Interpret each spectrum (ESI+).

spec = Spectrum(id="F1", parentMz=553.4456, x=[551.369, 384.256, 371.234, 333.200, 251.091, 177.117, 166.095, 144.080, 134.092, 133.089, 127.151, 124.084, 117.095, 99.119, 90.066, 89.063, 85.104, 71.089], int=[23, 9, 6, 9, 5, 34, 7, 9, 12, 100, 5, 5, 8, 6, 8, 61, 20, 5], assignment=["", "", "", "", "", "", "", "C10H10N+", "", "", "", "", "", "", "", "", "", ""])
Best ion formula, uncertain: C28H61N2O8+. This ion alone may not settle the call. (p = 0.86). Retention time: 441 s.

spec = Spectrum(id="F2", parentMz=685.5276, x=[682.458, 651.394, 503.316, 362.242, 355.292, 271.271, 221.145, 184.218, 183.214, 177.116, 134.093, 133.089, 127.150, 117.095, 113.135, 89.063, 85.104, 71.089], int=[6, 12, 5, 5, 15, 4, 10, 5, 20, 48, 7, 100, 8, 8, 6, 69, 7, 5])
Low-mass fragments fit 127.150 C9H19+, 113.135 C8H17+. No confident formula. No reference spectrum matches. Retention time: 455 s.

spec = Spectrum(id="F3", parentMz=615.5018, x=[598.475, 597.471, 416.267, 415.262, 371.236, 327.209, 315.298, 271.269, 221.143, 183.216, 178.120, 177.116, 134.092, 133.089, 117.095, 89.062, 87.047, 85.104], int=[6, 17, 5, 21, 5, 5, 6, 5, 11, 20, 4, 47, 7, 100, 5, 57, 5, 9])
Best ion formula, uncertain: C37H68NaO5+. This spectrum alone may not be enough to confirm it. Some main peaks are unassigned, so the spectrum may be mixed. Retention time: 458 s.

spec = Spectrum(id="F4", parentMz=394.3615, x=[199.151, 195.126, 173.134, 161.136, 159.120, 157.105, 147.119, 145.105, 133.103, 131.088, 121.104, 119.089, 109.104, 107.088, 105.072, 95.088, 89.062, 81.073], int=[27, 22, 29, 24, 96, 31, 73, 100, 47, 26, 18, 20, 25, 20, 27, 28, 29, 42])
Low-mass fragments fit 89.062 C4H9O2+. Commonly read as 89.062 (polyethylene glycol unit), though other structures fit. No confident formula. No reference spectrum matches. Retention time: 468 s.

spec = Spectrum(id="F5", parentMz=540.4586, x=[538.354, 523.434, 447.308, 429.278, 389.259, 327.207, 285.283, 283.182, 221.143, 197.229, 177.116, 175.135, 134.091, 133.088, 117.094, 89.062, 85.104, 71.088], int=[11, 26, 9, 9, 11, 41, 14, 13, 19, 15, 60, 12, 10, 100, 37, 68, 18, 9], assignment=["", "C32H59O5+ loss of NH3", "", "", "", "", "", "", "", "C14H29+", "", "C9H19O3+", "", "", "", "", "", ""])
Best ion formula, uncertain: C32H62NO5+. A better scan would help confirm this. (p = 0.69). Retention time: 475 s.

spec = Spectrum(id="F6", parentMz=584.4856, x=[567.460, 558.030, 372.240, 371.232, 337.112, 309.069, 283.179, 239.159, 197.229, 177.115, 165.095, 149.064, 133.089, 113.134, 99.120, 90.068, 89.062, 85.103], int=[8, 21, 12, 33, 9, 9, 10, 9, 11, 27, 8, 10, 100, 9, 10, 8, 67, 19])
Low-mass fragments fit 113.134 C8H17+, 89.062 C4H9O2+, 85.103 C6H13+. Commonly read as 89.062 (polyethylene glycol unit), though other structures fit. No confident formula. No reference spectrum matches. Retention time: 479 s.

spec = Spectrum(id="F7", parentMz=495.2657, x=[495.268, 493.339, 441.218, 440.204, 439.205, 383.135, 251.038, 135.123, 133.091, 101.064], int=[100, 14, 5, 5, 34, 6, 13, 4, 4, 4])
Best ion formula, uncertain: C30H40O4P+. A better scan would help confirm this. Retention time: 485 s.

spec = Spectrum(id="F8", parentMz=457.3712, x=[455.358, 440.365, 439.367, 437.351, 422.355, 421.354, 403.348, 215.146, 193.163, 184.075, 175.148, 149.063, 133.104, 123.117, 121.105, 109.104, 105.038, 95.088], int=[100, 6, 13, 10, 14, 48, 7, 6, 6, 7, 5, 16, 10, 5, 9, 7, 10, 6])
Best ion formula, uncertain: C30H49O3+. This spectrum alone may not be enough to confirm it. Retention time: 486 s.

spec = Spectrum(id="F9", parentMz=497.2823, x=[497.282, 495.370, 495.268, 443.226, 442.223, 441.218, 386.157, 385.155, 365.202, 329.087, 269.141, 261.117, 213.075, 177.114, 133.088, 89.064], int=[100, 2, 4, 2, 13, 46, 3, 18, 6, 4, 3, 3, 2, 2, 5, 4], assignment=["C28H43NaO4P+ (precursor)", "", "", "", "", "C24H35NaO4P+ loss of C4H8", "", "C20H27NaO4P+ loss of C8H16", "", "", "", "", "", "", "", ""])
[M+Na]+ of C28H43O4P; best candidate, uncertain: bis(2,4-ditert-butylphenyl) hydrogen phosphate, CC(C)(C)c1ccc(OP(=O)(O)Oc2ccc(C(C)(C)C)cc2C(C)(C)C)c(C(C)(C)C)c1. Class: Organic phosphoric acids and derivatives. This ion alone may not settle the call. (p = 0.53). Retention time: 487 s.

spec = Spectrum(id="F10", parentMz=481.2847, x=[481.287, 425.221, 95.087], int=[100, 5, 3], assignment=["C32H37N2O2+ (precursor)", "C28H29N2O2+ loss of C4H8", "C7H11+"])
Best ion formula, uncertain: C32H37N2O2+. A better scan would help confirm this. (p = 0.71). Retention time: 496 s.
Ranked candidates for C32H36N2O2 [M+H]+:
  4-[4-(4-butoxyanilino)phenyl]-N-(4-butoxyphenyl)aniline, CCCCOc1ccc(Nc2ccc(-c3ccc(Nc4ccc(OCCCC)cc4)cc3)cc2)cc1 (0.06)
  CCCCn1c2cc3c(=O)c4c(C)cc(C)cc4n(CCCC)c3cc2c(=O)c2c(C)cc(C)cc21 (0.05)
  2,5,9-tributyl-12H-quinolino[2,3-b]acridine-7,14-dione, CCCCc1ccc2[nH]c3cc4c(=O)c5cc(CCCC)ccc5n(CCCC)c4cc3c(=O)c2c1 (0.03)
  none of these (0.86)

spec = Spectrum(id="F11", parentMz=551.3284, x=[551.328, 549.388, 549.315, 549.256, 496.268, 495.265, 493.252, 479.258, 478.259, 477.252, 452.279, 451.274, 450.261, 449.257, 422.191, 421.192, 393.189, 89.061], int=[100, 1, 5, 1, 2, 4, 1, 1, 3, 10, 2, 5, 2, 9, 1, 2, 1, 1], assignment=["C33H44FN2O4+ (precursor)", "", "", "", "", "C29H36FN2O4+ loss of C4H8", "C29H34FN2O4+ loss of C4H10", "", "", "C29H34FN2O3+ loss of C4H10O", "", "", "", "", "", "C25H26FN2O3+ loss of C8H18O", "C25H26FO3+ loss of C8H18N2O", ""])
Ion C33H44FN2O4+, likely [M+H]+ of C33H43FN2O4; structure open. A better scan would help confirm this. (p = 0.71). Retention time: 506 s.
Ranked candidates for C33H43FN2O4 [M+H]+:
  Cc1nc2c(cc(C3CCC(C)(C)CC3)n2C)c(-c2cc(F)c3c(c2C)CCCO3)c1C(OC(C)(C)C)C(=O)O (0.27)
  none of these (0.73)

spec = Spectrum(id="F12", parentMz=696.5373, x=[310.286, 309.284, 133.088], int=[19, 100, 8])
Tentative formulas, best first: C40H74NO8+, score 0.11. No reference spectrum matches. Retention time: 510 s.

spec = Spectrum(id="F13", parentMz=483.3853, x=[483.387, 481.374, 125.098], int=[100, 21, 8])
Best ion formula, uncertain: C30H52NaO3+. A better scan would help confirm this. Retention time: 519 s.

spec = Spectrum(id="F14", parentMz=256.2671, x=[256.266, 239.262, 238.255, 210.228, 98.098, 97.103, 84.083, 83.087, 81.076, 70.067], int=[100, 6, 17, 4, 4, 6, 19, 10, 4, 6], assignment=["C16H34NO+ (precursor)", "", "C16H32N+ loss of H2O", "", "C6H12N+ loss of C10H22O", "C7H13+ loss of C9H21NO", "", "C6H11+ loss of C10H23NO", "", "C4H8N+ loss of C12H26O"])
Best ion formula, uncertain: C16H34NO+. A better scan would help confirm this. (p = 0.75). Retention time: 526 s.

spec = Spectrum(id="F15", parentMz=365.1411, x=[365.142, 243.103, 241.204, 213.168, 199.149, 185.133, 173.131, 159.119, 147.120, 145.103, 143.090, 135.114, 133.103, 131.086, 119.086, 109.103, 95.087, 81.070], int=[100, 6, 7, 8, 6, 7, 7, 30, 14, 43, 6, 9, 15, 7, 7, 9, 7, 8], assignment=["C22H21O5+ (precursor)", "C15H15O3+ loss of C7H6O2", "", "", "", "C14H17+ loss of C8H4O5", "", "C12H15+", "", "C11H13+", "", "", "C10H13+", "C10H11+", "C9H11+", "C8H13+", "C7H11+", "C6H9+"])
Best ion formula, uncertain: C22H21O5+. (p = 0.64). Retention time: 526 s.

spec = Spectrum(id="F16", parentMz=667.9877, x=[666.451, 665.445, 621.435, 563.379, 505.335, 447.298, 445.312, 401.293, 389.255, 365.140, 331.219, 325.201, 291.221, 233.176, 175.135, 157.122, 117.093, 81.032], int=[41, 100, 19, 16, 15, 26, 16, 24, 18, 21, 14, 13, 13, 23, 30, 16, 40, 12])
Low-mass fragments fit 117.093 C6H13O2+. No confident formula. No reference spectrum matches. Retention time: 528 s.

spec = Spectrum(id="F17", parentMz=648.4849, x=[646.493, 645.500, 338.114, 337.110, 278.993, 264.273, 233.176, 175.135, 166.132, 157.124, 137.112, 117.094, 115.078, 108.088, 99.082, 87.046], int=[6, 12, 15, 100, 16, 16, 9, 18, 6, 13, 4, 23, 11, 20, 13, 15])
Low-mass fragments fit 99.082 C6H11O+, 87.046 C4H7O2+. No confident formula. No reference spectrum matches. Retention time: 533 s.

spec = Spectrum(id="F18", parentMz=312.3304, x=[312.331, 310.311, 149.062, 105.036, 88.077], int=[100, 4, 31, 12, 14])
Ion formula C20H42NO+; adduct and structure open. A better scan would help confirm this. Retention time: 534 s.

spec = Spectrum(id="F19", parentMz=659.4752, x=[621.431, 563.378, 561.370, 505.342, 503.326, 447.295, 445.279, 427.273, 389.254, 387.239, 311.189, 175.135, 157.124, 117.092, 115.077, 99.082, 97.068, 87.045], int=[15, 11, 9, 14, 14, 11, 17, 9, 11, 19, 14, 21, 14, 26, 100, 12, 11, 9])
Low-mass fragments fit 87.045 C4H7O2+. Tentative formulas, best first: C36H67O10+, score 0.36. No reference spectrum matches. Retention time: 536 s.

spec = Spectrum(id="F20", parentMz=441.3770, x=[441.377, 439.513, 438.505, 287.241, 235.173, 215.179, 189.166, 149.136, 135.118, 123.116], int=[100, 8, 16, 11, 5, 10, 8, 5, 9, 9], assignment=["C30H49O2+ (precursor)", "", "", "C20H31O+ loss of C10H18O", "", "C16H23+", "C14H21+", "", "C10H15+", "C9H15+"])
Ion formula C30H49O2+; adduct and structure open. Class: Prenol lipids. (p = 1.00). Retention time: 539 s.

spec = Spectrum(id="F21", parentMz=688.4960, x=[686.960, 686.456, 685.914, 685.404, 679.474, 621.426, 563.383, 505.341, 447.296, 389.255, 371.242, 331.211, 313.201, 233.177, 186.128, 175.135, 117.092, 99.081], int=[27, 30, 28, 45, 24, 34, 32, 58, 63, 65, 24, 26, 38, 46, 24, 99, 100, 26], assignment=["", "", "", "", "", "", "C29H55O10+ loss of C8H15N", "C26H49O9+ loss of C11H21NO", "C23H43O8+", "C20H37O7+", "", "C17H31O6+", "C17H29O5+", "C12H25O4+", "C13H16N+", "C9H19O3+", "C6H13O2+", "C6H11O+"])
Best ion formula, uncertain: C37H70NO10+. This ion alone may not settle the call. (p = 0.71). Retention time: 541 s.

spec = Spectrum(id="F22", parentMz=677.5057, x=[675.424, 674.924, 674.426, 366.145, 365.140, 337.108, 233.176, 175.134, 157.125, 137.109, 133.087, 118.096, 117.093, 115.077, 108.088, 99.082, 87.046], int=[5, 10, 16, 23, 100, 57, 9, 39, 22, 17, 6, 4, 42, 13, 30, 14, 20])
Best ion formula, uncertain: C37H70N2NaO7+. A better scan would help confirm this. Retention time: 543 s.

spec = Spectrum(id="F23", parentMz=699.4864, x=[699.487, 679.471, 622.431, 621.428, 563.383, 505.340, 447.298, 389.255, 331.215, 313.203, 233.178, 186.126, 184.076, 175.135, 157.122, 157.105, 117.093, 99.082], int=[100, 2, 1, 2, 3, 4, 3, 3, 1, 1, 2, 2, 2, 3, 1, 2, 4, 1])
Low-mass fragments fit 99.082 C6H11O+. No confident formula. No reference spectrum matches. Retention time: 544 s.

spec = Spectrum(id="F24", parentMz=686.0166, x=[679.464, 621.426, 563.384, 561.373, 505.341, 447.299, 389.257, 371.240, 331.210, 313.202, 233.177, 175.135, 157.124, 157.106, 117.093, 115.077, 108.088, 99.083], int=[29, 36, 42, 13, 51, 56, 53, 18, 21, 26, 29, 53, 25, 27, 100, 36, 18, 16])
Low-mass fragments fit 117.093 C6H13O2+. No confident formula. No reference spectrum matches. Retention time: 545 s.

spec = Spectrum(id="F25", parentMz=338.3458, x=[338.344, 321.319, 303.308, 149.134, 135.119, 128.109, 125.098, 121.103, 114.093, 111.119, 111.082, 107.087, 100.077, 97.103, 97.066, 95.087, 83.088, 69.073], int=[73, 42, 39, 54, 91, 49, 48, 69, 74, 48, 44, 53, 57, 88, 42, 65, 100, 49], assignment=["C22H44NO+ (precursor)", "C22H41O+ loss of NH3", "C22H39+ loss of H2O + NH3", "C11H17+ loss of C11H27NO", "C10H15+", "C7H14NO+", "C8H13O+", "C9H13+", "C6H12NO+", "C8H15+", "C7H11O+", "C8H11+", "C5H10NO+", "C7H13+", "C6H9O+", "C7H11+", "C6H11+", ""])
Tentatively the lipid FA 22:1 amide (C22H43NO, [M+H]+). (p = 0.98). Retention time: 554 s.

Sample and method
Source: Homo sapiens
Instrument: maXis
Preparation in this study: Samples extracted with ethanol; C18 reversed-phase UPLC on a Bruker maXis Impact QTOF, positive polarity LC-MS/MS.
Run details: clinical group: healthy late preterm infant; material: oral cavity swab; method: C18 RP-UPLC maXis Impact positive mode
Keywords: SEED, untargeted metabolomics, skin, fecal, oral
